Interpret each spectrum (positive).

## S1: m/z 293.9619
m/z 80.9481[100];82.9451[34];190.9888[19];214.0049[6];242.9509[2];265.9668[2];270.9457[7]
Likely inorganic or metal-containing ion. tR 0.6 min.

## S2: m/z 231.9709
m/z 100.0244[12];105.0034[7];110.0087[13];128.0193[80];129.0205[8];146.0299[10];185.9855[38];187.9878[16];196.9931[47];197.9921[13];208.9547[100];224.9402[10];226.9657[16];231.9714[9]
Likely inorganic or metal-containing ion. A better scan would help confirm this. tR 0.6 min.

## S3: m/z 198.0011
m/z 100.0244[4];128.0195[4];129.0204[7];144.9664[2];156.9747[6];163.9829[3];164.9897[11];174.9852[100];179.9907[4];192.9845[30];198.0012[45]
Reads as calcium adduct ion (CaC5H8N3OS+). tR 0.5 min.

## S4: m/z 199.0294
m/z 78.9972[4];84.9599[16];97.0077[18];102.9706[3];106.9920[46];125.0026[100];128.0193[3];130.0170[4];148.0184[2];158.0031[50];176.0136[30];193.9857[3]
Reads as calcium adduct ion (CaC8H7N4+). tR 0.6 min.

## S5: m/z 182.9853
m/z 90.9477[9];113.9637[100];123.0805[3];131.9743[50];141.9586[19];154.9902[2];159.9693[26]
Likely inorganic or metal-containing ion. tR 0.5 min.

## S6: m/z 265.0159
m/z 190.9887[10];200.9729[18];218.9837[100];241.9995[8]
Likely metal adduct ion. tR 0.6 min.

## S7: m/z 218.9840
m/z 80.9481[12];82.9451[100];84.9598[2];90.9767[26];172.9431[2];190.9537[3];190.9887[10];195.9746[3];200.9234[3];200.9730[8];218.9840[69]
Likely inorganic or metal-containing ion. tR 0.6 min.

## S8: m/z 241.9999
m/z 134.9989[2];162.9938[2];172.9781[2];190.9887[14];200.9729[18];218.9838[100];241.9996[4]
Likely inorganic or metal-containing ion. tR 0.6 min.

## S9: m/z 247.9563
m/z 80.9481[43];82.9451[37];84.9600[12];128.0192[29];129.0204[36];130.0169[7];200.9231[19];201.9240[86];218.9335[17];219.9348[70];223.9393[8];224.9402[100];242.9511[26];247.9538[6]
Likely inorganic or metal-containing ion. tR 0.6 min.

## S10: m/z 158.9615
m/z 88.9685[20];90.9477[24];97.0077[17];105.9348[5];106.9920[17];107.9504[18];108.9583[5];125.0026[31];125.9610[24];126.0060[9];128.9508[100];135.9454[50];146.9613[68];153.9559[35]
Likely inorganic or metal-containing ion. tR 0.5 min.

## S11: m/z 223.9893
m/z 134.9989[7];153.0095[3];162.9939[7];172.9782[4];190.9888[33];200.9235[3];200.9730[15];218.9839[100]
Likely metal adduct ion. tR 0.6 min.

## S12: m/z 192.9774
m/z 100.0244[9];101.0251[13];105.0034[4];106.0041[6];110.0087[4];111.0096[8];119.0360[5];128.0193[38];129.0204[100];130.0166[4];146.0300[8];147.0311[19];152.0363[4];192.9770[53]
Reads as calcium adduct ion (CaC3H4N3O3Na+). A better scan would help confirm this. tR 0.6 min.

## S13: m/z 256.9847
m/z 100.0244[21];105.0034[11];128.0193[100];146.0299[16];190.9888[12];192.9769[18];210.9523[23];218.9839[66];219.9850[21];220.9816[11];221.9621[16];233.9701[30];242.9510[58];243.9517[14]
Likely inorganic or metal-containing ion. tR 0.6 min.

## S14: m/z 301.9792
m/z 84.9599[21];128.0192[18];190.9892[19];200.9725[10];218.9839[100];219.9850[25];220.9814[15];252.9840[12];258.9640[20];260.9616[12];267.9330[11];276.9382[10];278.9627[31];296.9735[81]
Likely inorganic or metal-containing ion. tR 0.6 min.

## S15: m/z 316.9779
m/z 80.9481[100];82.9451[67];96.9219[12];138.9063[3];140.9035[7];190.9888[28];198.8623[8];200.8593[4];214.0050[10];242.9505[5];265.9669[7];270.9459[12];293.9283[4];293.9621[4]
Likely inorganic or metal-containing ion. tR 0.6 min.

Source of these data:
Source given for the study: environmental samples
MS platform: Q Exactive
Material: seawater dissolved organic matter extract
Setting: dark incubation experiment
Extract: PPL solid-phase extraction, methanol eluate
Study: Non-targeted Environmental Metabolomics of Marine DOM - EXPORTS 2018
